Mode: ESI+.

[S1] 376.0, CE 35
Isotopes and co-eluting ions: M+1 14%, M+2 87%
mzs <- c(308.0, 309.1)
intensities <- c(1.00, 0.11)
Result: Likely inorganic or metal-containing ion. A better scan would help confirm this. Observed at 386 s.

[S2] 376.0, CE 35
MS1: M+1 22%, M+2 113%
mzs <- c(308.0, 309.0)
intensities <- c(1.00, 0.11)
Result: Likely inorganic or metal-containing ion. A better scan would help confirm this. Observed at 387 s.

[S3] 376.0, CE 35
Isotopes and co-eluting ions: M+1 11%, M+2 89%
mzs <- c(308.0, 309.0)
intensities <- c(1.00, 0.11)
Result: Likely inorganic or metal-containing ion. A better scan would help confirm this. Observed at 388 s.

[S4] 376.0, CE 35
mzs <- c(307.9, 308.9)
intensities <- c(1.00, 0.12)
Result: Likely inorganic or metal-containing ion. A better scan would help confirm this. Observed at 388 s.

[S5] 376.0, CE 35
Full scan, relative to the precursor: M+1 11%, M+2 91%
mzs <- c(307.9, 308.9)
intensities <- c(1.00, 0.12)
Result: Likely inorganic or metal-containing ion. A better scan would help confirm this. Observed at 389 s.

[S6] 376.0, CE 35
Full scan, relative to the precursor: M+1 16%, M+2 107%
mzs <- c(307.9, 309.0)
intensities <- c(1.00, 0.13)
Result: Likely inorganic or metal-containing ion. A better scan would help confirm this. Observed at 390 s.

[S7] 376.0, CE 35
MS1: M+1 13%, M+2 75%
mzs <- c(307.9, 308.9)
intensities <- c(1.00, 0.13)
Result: Likely inorganic or metal-containing ion. A better scan would help confirm this. Observed at 391 s.

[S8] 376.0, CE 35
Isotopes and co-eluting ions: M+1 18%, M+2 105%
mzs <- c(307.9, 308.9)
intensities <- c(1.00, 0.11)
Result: Likely inorganic or metal-containing ion. A better scan would help confirm this. Observed at 392 s.

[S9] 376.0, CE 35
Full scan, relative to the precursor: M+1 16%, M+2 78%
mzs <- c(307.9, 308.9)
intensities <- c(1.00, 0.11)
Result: Likely inorganic or metal-containing ion. Observed at 393 s.

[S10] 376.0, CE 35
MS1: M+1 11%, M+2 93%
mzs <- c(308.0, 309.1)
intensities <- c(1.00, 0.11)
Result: Likely inorganic or metal-containing ion. A better scan would help confirm this. Observed at 394 s.

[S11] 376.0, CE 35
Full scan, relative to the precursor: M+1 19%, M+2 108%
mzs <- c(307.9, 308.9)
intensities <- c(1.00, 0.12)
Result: Likely inorganic or metal-containing ion. A better scan would help confirm this. Observed at 395 s.

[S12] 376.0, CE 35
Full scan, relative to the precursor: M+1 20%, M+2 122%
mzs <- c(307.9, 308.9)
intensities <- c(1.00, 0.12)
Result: Likely inorganic or metal-containing ion. A better scan would help confirm this. Observed at 396 s.

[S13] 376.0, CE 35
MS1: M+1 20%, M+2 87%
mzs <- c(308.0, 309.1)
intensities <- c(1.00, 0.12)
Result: Likely inorganic or metal-containing ion. A better scan would help confirm this. Observed at 397 s.

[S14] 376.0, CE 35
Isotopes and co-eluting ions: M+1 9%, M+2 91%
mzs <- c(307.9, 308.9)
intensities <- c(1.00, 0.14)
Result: Likely inorganic or metal-containing ion. A better scan would help confirm this. Observed at 398 s.

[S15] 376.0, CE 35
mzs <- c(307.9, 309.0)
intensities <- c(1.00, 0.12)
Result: Likely inorganic or metal-containing ion. A better scan would help confirm this. Observed at 399 s.

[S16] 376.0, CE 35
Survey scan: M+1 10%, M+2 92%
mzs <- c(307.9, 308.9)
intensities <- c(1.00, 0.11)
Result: Likely inorganic or metal-containing ion. A better scan would help confirm this. Observed at 400 s.

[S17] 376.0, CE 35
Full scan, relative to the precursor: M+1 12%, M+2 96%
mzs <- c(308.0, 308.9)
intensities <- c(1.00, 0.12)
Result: Likely inorganic or metal-containing ion. A better scan would help confirm this. Observed at 401 s.

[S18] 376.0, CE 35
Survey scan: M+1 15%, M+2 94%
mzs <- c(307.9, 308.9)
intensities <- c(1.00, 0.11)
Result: Likely inorganic or metal-containing ion. A better scan would help confirm this. Observed at 402 s.

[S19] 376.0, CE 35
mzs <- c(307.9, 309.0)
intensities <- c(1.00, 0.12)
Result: Likely inorganic or metal-containing ion. A better scan would help confirm this. Observed at 403 s.

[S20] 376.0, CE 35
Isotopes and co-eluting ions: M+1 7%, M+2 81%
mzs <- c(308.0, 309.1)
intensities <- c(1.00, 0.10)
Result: Likely inorganic or metal-containing ion. A better scan would help confirm this. Observed at 403 s.

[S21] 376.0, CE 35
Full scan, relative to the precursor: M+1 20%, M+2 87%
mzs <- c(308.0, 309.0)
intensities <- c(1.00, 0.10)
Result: Likely inorganic or metal-containing ion. A better scan would help confirm this. Observed at 404 s.

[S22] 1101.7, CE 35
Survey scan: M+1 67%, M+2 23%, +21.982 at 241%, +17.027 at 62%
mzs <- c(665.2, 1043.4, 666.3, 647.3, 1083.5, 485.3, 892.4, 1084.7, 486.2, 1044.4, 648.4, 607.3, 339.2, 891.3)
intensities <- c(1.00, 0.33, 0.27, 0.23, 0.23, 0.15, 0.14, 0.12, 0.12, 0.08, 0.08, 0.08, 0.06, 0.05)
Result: [M+H]+ of C60H92N8O11; a weak lead is Aureobasidin A, CCC(C)C1NC(=O)C2CCCN2C(=O)C(Cc2ccccc2)N(C)C(=O)C(Cc2ccccc2)NC(=O)C(C(C)C)N(C)C(=O)C(C(C)CC)OC(=O)C(C(C)(C)O)N(C)C(=O)C(CC(C)C)NC(=O)C(C(C)C)N(C)C1=O or something close to it. A better scan would help confirm this. Observed at 570 s.
Chance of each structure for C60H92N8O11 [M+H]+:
- 52% Aureobasidin A, CCC(C)C1NC(=O)C2CCCN2C(=O)C(Cc2ccccc2)N(C)C(=O)C(Cc2ccccc2)NC(=O)C(C(C)C)N(C)C(=O)C(C(C)CC)OC(=O)C(C(C)(C)O)N(C)C(=O)C(CC(C)C)NC(=O)C(C(C)C)N(C)C1=O
- 48% none of these

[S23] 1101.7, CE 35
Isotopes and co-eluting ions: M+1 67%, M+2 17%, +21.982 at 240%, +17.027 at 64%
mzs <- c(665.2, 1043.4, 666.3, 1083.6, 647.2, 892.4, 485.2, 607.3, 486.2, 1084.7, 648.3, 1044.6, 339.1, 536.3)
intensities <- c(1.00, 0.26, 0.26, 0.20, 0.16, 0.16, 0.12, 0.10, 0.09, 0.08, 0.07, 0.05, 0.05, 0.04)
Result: [M+H]+ of C60H92N8O11; a weak lead is Aureobasidin A, CCC(C)C1NC(=O)C2CCCN2C(=O)C(Cc2ccccc2)N(C)C(=O)C(Cc2ccccc2)NC(=O)C(C(C)C)N(C)C(=O)C(C(C)CC)OC(=O)C(C(C)(C)O)N(C)C(=O)C(CC(C)C)NC(=O)C(C(C)C)N(C)C1=O or something close to it. A better scan would help confirm this. Observed at 612 s.
Chance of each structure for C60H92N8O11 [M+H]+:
- 52% Aureobasidin A, CCC(C)C1NC(=O)C2CCCN2C(=O)C(Cc2ccccc2)N(C)C(=O)C(Cc2ccccc2)NC(=O)C(C(C)C)N(C)C(=O)C(C(C)CC)OC(=O)C(C(C)(C)O)N(C)C(=O)C(CC(C)C)NC(=O)C(C(C)C)N(C)C1=O
- 4% CCC(C)C1OC(=O)C(C(C)(C)O)N(C)C(=O)C(CC(C)C)NC(=O)C(C(C)C)N(C)C(=O)C(CC(C)C)NC(=O)C2CCCN2C(=O)C(Cc2ccccc2)N(C)C(=O)C(Cc2ccccc2)NC(=O)C(C(C)C)N(C)C1=O
- 44% none of these

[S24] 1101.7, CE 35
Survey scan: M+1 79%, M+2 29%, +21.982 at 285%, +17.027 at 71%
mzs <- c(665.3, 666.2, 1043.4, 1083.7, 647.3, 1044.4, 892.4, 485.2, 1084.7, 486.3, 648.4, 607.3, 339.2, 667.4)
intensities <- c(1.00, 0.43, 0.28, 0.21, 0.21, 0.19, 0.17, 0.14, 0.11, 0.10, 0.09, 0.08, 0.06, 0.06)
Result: [M+H]+ of C60H92N8O11; a weak lead is Aureobasidin A, CCC(C)C1NC(=O)C2CCCN2C(=O)C(Cc2ccccc2)N(C)C(=O)C(Cc2ccccc2)NC(=O)C(C(C)C)N(C)C(=O)C(C(C)CC)OC(=O)C(C(C)(C)O)N(C)C(=O)C(CC(C)C)NC(=O)C(C(C)C)N(C)C1=O or something close to it. A better scan would help confirm this. Observed at 730 s.
Chance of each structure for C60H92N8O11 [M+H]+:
- 52% Aureobasidin A, CCC(C)C1NC(=O)C2CCCN2C(=O)C(Cc2ccccc2)N(C)C(=O)C(Cc2ccccc2)NC(=O)C(C(C)C)N(C)C(=O)C(C(C)CC)OC(=O)C(C(C)(C)O)N(C)C(=O)C(CC(C)C)NC(=O)C(C(C)C)N(C)C1=O
- 3% CCC(C)C1OC(=O)C(C(C)(C)O)N(C)C(=O)C(CC(C)C)NC(=O)C(C(C)C)N(C)C(=O)C(CC(C)C)NC(=O)C2CCCN2C(=O)C(Cc2ccccc2)N(C)C(=O)C(Cc2ccccc2)NC(=O)C(C(C)C)N(C)C1=O
- 45% none of these

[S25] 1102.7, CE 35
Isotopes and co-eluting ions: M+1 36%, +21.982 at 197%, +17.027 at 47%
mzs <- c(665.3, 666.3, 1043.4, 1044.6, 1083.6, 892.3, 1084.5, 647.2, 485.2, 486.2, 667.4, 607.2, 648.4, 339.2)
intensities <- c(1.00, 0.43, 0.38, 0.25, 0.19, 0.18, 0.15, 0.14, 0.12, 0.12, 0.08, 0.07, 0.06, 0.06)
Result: [M+H]+ of C60H92N8O11; a weak lead is Aureobasidin A, CCC(C)C1NC(=O)C2CCCN2C(=O)C(Cc2ccccc2)N(C)C(=O)C(Cc2ccccc2)NC(=O)C(C(C)C)N(C)C(=O)C(C(C)CC)OC(=O)C(C(C)(C)O)N(C)C(=O)C(CC(C)C)NC(=O)C(C(C)C)N(C)C1=O or something close to it. What was isolated is the M+1 isotope of that ion. Observed at 825 s.

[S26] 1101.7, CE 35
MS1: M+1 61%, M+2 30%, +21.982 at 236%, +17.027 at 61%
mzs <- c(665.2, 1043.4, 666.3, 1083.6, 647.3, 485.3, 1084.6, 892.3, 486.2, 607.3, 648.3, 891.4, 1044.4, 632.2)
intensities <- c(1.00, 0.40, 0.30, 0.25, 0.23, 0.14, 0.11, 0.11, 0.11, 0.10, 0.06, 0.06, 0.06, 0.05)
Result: [M+H]+ of C60H92N8O11; a weak lead is Aureobasidin A, CCC(C)C1NC(=O)C2CCCN2C(=O)C(Cc2ccccc2)N(C)C(=O)C(Cc2ccccc2)NC(=O)C(C(C)C)N(C)C(=O)C(C(C)CC)OC(=O)C(C(C)(C)O)N(C)C(=O)C(CC(C)C)NC(=O)C(C(C)C)N(C)C1=O or something close to it. A better scan would help confirm this. Observed at 826 s.
Chance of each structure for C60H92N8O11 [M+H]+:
- 52% Aureobasidin A, CCC(C)C1NC(=O)C2CCCN2C(=O)C(Cc2ccccc2)N(C)C(=O)C(Cc2ccccc2)NC(=O)C(C(C)C)N(C)C(=O)C(C(C)CC)OC(=O)C(C(C)(C)O)N(C)C(=O)C(CC(C)C)NC(=O)C(C(C)C)N(C)C1=O
- 4% CCC(C)C1OC(=O)C(C(C)(C)O)N(C)C(=O)C(CC(C)C)NC(=O)C(C(C)C)N(C)C(=O)C(CC(C)C)NC(=O)C2CCCN2C(=O)C(Cc2ccccc2)N(C)C(=O)C(Cc2ccccc2)NC(=O)C(C(C)C)N(C)C1=O
- 44% none of these

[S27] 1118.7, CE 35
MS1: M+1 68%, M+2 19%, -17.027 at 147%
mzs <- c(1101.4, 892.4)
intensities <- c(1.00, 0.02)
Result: Best ion formula, uncertain: C60H96N9O11+. Another ion of the same compound would help confirm this. Observed at 844 s.

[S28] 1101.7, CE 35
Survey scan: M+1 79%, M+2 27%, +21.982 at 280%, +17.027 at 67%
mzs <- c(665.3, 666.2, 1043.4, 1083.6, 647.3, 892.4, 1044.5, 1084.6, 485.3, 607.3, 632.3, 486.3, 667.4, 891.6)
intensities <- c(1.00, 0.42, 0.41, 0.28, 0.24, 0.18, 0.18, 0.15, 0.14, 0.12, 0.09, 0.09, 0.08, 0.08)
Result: [M+H]+ of C60H92N8O11; a weak lead is Aureobasidin A, CCC(C)C1NC(=O)C2CCCN2C(=O)C(Cc2ccccc2)N(C)C(=O)C(Cc2ccccc2)NC(=O)C(C(C)C)N(C)C(=O)C(C(C)CC)OC(=O)C(C(C)(C)O)N(C)C(=O)C(CC(C)C)NC(=O)C(C(C)C)N(C)C1=O or something close to it. A better scan would help confirm this. Observed at 867 s.
Chance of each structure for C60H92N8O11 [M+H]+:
- 52% Aureobasidin A, CCC(C)C1NC(=O)C2CCCN2C(=O)C(Cc2ccccc2)N(C)C(=O)C(Cc2ccccc2)NC(=O)C(C(C)C)N(C)C(=O)C(C(C)CC)OC(=O)C(C(C)(C)O)N(C)C(=O)C(CC(C)C)NC(=O)C(C(C)C)N(C)C1=O
- 3% CCC(C)C1OC(=O)C(C(C)(C)O)N(C)C(=O)C(CC(C)C)NC(=O)C(C(C)C)N(C)C(=O)C(CC(C)C)NC(=O)C2CCCN2C(=O)C(Cc2ccccc2)N(C)C(=O)C(Cc2ccccc2)NC(=O)C(C(C)C)N(C)C1=O
- 45% none of these

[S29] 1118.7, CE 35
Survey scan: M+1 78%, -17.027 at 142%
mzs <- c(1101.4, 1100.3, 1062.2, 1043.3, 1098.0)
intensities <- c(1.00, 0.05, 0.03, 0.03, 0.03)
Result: Best ion formula, uncertain: C60H96N9O11+. Another ion of the same compound would help confirm this. Observed at 878 s.

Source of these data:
Instrument: LTQ-FT (Thermo Fisher Scientific)
Sample: a blank or control run
Title: Arabidopsis thaliana leaf metabolite analysis
